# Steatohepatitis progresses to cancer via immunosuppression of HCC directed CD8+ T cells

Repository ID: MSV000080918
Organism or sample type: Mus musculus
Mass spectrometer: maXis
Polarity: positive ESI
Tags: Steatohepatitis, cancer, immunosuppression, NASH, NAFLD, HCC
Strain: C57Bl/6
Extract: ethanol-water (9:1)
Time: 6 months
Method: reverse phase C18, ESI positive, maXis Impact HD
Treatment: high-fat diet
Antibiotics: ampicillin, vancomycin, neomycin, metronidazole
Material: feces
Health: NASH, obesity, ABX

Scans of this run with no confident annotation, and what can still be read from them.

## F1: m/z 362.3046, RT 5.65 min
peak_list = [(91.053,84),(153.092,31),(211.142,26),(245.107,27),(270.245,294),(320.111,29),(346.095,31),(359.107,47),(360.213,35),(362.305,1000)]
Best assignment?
Best ion formula, uncertain: C23H40NO2+. A better scan would help confirm this.

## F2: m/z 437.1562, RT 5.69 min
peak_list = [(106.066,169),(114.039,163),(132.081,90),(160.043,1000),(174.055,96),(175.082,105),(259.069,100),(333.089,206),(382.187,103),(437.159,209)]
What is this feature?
Fragments with one fitting formula: 132.081 C9H10N+.

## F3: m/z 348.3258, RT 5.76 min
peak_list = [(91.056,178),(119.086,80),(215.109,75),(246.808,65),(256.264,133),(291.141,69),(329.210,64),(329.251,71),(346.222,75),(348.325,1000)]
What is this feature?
Best ion formula, uncertain: C23H42NO+.

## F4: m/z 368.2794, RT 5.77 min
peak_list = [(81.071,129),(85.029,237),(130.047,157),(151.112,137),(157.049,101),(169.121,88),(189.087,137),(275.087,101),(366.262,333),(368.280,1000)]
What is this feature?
Best ion formula, uncertain: C21H38NO4+.

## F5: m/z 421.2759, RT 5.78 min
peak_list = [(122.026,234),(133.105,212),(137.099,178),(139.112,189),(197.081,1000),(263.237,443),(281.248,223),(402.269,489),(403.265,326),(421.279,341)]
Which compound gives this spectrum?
Losses from the precursor: H2O to 403.265. Fragments with one fitting formula: 139.112 C9H15O+.

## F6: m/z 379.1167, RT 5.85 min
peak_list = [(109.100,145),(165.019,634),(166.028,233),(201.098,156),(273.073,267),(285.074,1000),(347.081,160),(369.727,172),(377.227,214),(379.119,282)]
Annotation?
Best ion formula, uncertain: C17H20ClN4O4+.
Annotated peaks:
  379.119: precursor
  285.074: C14H11N3O4+•
  201.098: C7H13N4O3+ (C10H7ClO lost)
  165.019: C8H5O4+

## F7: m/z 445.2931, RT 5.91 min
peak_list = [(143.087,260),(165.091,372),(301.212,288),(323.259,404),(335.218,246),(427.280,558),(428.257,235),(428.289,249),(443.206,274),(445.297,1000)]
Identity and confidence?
Best ion formula, uncertain: C27H41O5+. A better scan would help confirm this.

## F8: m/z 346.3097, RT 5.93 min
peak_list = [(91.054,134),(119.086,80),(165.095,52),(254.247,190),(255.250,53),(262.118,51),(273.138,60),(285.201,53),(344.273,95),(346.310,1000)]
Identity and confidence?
Best ion formula, uncertain: C23H40NO+.

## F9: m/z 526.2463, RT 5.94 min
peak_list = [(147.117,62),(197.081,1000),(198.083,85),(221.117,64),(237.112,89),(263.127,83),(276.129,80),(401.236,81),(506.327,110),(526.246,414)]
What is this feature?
Fragments with one fitting formula: 147.117 C11H15+.

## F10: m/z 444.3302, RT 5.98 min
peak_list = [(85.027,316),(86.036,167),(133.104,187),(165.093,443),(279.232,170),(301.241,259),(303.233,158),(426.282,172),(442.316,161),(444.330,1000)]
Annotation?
No confident match or formula.

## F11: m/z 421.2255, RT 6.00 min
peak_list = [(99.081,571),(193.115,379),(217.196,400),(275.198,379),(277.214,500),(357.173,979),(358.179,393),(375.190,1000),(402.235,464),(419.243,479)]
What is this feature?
Fragments with one fitting formula: 99.081 C6H11O+.

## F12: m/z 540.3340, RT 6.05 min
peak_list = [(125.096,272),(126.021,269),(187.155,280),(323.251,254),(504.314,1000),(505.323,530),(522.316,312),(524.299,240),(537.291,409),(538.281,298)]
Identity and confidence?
Losses from the precursor: 2 H2O to 504.314. Fragments with one fitting formula: 125.096 C8H13O+.

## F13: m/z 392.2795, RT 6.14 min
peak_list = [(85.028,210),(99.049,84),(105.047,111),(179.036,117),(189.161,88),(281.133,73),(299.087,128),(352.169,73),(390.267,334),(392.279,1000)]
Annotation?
Best ion formula, uncertain: C23H38NO4+. A better scan would help confirm this.

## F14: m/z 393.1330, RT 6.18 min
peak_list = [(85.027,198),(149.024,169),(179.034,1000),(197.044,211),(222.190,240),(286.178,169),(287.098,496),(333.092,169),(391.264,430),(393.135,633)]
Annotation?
Likely formula C23H20O6 ([M+H]+, ion C23H21O6+).

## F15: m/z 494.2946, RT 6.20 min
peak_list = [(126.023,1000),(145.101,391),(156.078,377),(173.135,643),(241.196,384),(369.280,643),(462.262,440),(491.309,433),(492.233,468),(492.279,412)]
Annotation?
Fragments with one fitting formula: 145.101 C11H13+.

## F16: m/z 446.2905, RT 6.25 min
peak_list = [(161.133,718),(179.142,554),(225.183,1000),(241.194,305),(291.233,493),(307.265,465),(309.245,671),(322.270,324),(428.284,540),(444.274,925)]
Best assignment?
Best ion formula, uncertain: C26H40NO5+.

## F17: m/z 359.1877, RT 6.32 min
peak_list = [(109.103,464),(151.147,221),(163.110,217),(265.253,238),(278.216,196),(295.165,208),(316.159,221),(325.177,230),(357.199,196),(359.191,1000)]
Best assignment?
No confident match or formula.

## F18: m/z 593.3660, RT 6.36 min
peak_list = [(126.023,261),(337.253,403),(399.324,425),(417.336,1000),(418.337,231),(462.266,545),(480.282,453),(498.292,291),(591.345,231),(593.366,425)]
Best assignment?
Best ion formula, uncertain: C33H53O9+. A better scan would help confirm this. Much of the strong signal is not assigned to this ion.

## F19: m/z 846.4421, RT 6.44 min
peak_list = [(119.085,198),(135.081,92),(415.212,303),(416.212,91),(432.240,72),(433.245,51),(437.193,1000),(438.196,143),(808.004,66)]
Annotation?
Best ion formula, uncertain: C48H64NO12+. This ion alone may not settle the call.

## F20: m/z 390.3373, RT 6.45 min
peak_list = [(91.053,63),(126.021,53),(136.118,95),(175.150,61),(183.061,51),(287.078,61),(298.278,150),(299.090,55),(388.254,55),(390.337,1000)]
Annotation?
Unassigned.

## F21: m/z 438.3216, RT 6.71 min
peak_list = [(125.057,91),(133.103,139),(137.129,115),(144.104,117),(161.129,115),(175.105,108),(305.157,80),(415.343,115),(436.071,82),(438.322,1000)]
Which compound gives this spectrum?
Best ion formula, uncertain: C25H44NO5+. A better scan would help confirm this.

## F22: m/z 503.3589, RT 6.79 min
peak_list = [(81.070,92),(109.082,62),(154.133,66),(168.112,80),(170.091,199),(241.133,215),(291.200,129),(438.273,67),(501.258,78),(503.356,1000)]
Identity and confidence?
Fragments with one fitting formula: 81.070 C6H9+.

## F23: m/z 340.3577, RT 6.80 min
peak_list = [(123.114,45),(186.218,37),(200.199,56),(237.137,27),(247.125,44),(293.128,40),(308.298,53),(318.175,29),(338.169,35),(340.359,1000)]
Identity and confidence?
Best ion formula, uncertain: C22H46NO+. A better scan would help confirm this.

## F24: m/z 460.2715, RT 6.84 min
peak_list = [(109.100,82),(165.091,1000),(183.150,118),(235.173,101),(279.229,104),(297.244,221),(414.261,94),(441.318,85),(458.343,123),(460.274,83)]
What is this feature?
Best ion formula, uncertain: C23H42NO6S+. A better scan would help confirm this.
Annotated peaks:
  460.274: precursor
  297.244: C21H31N+•
  235.173: C12H27O2S+
  165.091: C10H13O2+

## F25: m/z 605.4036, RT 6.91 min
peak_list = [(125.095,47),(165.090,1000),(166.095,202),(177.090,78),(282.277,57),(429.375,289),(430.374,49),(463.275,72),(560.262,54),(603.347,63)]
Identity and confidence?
Best ion formula, uncertain: C35H57O8+. A better scan would help confirm this.
Annotated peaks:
  165.090: C10H13O2+

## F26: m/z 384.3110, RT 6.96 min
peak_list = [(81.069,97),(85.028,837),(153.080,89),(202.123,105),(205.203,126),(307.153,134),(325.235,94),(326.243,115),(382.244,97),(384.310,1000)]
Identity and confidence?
Best ion formula, uncertain: C22H42NO4+. Likely class: Fatty Acyls.
Annotated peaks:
  384.310: precursor
  202.123: C13H16NO+ (C9H26O3 lost)
  85.028: C4H5O2+
  81.069: C6H9+

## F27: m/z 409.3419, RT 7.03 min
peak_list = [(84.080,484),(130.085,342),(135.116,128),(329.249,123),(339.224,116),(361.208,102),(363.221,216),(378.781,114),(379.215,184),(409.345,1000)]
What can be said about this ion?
Ion formula C24H45N2O3+; adduct and structure open. A better scan would help confirm this.

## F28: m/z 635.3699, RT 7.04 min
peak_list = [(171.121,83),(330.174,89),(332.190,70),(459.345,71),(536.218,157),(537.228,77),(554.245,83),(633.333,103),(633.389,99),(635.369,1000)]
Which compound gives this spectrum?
No annotation.

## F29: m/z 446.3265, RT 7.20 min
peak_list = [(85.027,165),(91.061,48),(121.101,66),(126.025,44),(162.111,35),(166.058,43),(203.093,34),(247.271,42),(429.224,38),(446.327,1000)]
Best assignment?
Best ion formula, uncertain: C27H44NO4+.

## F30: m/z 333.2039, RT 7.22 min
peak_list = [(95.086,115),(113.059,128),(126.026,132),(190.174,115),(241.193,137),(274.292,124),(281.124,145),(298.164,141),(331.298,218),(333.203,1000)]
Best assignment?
Best ion formula, uncertain: C18H30NaO4+. A better scan would help confirm this.
